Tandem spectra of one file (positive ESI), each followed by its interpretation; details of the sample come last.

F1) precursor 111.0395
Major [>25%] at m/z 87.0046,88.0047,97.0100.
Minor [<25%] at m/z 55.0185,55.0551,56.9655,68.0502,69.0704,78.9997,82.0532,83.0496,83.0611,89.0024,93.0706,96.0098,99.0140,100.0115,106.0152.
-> No formula scored well. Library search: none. It comes off at 322 s.

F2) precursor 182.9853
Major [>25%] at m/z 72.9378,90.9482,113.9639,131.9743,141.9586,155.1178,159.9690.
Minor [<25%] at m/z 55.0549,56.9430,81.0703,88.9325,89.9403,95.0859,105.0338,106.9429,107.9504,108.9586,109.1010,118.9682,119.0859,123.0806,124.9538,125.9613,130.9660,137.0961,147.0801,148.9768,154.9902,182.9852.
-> Reads as inorganic or metal-containing ion. It comes off at 323 s.

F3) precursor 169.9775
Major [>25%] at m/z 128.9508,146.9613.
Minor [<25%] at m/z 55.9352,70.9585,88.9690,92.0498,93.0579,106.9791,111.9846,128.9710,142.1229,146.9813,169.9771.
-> Reads as inorganic or metal-containing ion. It comes off at 326 s.

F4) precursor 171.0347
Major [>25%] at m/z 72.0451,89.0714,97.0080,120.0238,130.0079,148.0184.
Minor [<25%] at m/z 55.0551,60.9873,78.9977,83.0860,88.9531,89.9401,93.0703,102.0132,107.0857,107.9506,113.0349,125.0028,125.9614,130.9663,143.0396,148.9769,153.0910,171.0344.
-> No formula scored well. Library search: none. It comes off at 326 s.

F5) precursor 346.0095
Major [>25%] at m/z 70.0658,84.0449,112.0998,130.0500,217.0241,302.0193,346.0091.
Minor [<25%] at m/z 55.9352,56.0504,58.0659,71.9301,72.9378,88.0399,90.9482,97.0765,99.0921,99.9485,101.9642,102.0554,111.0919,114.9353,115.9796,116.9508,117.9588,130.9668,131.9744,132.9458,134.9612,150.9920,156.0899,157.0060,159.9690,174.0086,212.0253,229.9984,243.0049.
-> Likely iron adduct ion: FeC10H14N2O8+. It comes off at 326 s.

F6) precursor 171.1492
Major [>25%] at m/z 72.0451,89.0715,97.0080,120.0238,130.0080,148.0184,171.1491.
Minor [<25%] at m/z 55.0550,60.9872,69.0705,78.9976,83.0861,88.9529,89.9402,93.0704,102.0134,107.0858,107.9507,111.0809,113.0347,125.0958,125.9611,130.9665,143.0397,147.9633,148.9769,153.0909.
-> Likely formula C9H18N2O ([M+H]+, ion C9H19N2O+). Much of the strong signal is not assigned to this ion. It comes off at 326 s.

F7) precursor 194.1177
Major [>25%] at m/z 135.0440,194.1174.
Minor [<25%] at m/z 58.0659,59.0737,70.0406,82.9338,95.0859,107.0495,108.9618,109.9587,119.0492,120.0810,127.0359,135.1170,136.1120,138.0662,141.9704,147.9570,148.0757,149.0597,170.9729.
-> Tentatively (4-carboxyphenyl)methyl-trimethylazanium, C[N+](C)(C)Cc1ccc(C(=O)O)cc1 (C11H16NO2, [M]+). It comes off at 327 s.
Peak formulas, by exact mass: m/z 194.1174 C11H16NO2+ (precursor) | m/z 149.0597 C9H9O2+ (loss of C2H7N) | m/z 135.0440 C8H7O2+ (loss of C3H9N) | m/z 119.0492 C8H7O+ (loss of C3H9NO) | m/z 107.0495 C7H7O+ (loss of C4H9NO) | m/z 58.0659 C3H8N+ (loss of C8H8O2)
Ranked candidates for C11H16NO2 [M]+: (4-carboxyphenyl)methyl-trimethylazanium, C[N+](C)(C)Cc1ccc(C(=O)O)cc1, p=0.54 | (3-carboxyphenyl)methyl-trimethylazanium, C[N+](C)(C)Cc1cccc(C(=O)O)c1, p=0.06 | not listed, p=0.40

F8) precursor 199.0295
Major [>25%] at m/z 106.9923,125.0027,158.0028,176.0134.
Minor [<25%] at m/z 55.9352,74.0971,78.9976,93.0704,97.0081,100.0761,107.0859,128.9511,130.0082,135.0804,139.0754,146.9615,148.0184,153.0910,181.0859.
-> No formula scored well. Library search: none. It comes off at 327 s.

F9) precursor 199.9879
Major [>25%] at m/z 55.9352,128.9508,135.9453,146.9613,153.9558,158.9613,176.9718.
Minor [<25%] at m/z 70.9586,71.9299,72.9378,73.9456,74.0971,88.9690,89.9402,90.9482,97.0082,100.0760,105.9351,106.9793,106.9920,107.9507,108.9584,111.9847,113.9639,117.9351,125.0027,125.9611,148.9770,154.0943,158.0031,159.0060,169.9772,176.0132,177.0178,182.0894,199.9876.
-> Reads as inorganic or metal-containing ion. It comes off at 327 s.

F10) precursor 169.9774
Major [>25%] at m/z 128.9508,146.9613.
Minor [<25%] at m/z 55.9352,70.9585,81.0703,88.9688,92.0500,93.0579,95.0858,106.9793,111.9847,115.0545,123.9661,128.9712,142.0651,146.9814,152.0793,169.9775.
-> Reads as inorganic or metal-containing ion. It comes off at 332 s.

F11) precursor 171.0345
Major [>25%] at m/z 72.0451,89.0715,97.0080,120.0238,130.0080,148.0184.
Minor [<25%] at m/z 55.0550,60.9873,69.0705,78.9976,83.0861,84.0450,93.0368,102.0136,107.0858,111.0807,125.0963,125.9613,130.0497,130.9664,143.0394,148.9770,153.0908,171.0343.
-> No formula scored well. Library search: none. It comes off at 332 s.

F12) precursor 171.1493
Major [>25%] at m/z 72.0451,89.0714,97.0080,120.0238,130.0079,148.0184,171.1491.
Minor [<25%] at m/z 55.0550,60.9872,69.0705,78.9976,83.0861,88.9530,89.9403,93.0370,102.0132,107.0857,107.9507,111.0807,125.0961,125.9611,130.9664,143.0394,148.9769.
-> Likely formula C9H18N2O ([M+H]+, ion C9H19N2O+). Much of the strong signal is not assigned to this ion. It comes off at 332 s.

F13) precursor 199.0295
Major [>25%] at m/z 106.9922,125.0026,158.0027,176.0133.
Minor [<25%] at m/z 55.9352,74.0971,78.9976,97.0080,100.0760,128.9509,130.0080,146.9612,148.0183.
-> No formula scored well. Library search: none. It comes off at 333 s.

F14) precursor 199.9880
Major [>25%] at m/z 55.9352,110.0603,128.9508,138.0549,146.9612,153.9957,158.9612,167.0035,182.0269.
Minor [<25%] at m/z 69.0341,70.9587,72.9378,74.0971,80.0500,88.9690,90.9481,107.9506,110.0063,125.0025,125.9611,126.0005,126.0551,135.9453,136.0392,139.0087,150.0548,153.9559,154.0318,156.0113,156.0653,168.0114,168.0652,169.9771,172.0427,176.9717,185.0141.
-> Likely iron adduct ion: FeC6H7N3Na+. It comes off at 333 s.

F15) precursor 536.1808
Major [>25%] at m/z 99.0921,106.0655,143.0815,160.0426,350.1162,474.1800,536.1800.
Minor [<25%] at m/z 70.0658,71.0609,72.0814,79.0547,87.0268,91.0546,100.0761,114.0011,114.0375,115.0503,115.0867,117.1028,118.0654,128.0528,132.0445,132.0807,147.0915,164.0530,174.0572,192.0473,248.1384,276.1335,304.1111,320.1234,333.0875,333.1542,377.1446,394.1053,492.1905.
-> Tentatively CCN(CCNC(=O)NC(C(=O)NC1C(=O)N2C1SC(C)(C)C2C(=O)O)c1ccccc1)C(=O)C(=O)O or a related isomer (C23H29N5O8S, [M+H]+). It comes off at 335 s.
Peak formulas, by exact mass: m/z 536.1800 C23H30N5O8S+ (precursor) | m/z 377.1446 C21H21N4OS+ (loss of C2H9NO7) | m/z 333.1542 C13H23N3O7+• | m/z 160.0426 C6H10NO2S+ | m/z 147.0915 C9H11N2+ | m/z 143.0815 C6H11N2O2+ | m/z 132.0807 C9H10N+ | m/z 132.0445 C8H6NO+ | m/z 128.0528 C6H10NS+ | m/z 118.0654 C8H8N+ | m/z 115.0867 C5H11N2O+ | m/z 115.0503 C4H7N2O2+ | m/z 114.0375 C5H8NS+ | m/z 114.0011 C4H4NOS+ | m/z 106.0655 C7H8N+ | m/z 100.0761 C5H10NO+ | m/z 99.0921 C5H11N2+ | m/z 87.0268 C4H7S+ | m/z 79.0547 C6H7+ | m/z 72.0814 C4H10N+ | m/z 71.0609 C3H7N2+ | m/z 70.0658 C4H8N+
Ranked candidates for C23H29N5O8S [M+H]+: CCN(CCNC(=O)NC(C(=O)NC1C(=O)N2C1SC(C)(C)C2C(=O)O)c1ccccc1)C(=O)C(=O)O, p=0.56 | CCN1CCN(C(=O)NC(C(=O)NC(C(=O)O)C2NC(C(=O)O)C(C)(C)S2)c2ccccc2)C(=O)C1=O, p=0.19 | not listed, p=0.25

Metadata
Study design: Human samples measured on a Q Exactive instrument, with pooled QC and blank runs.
Run type: pooled QC
Method: Q Exactive
Data set: data grenoble-08-06-2020-blabla
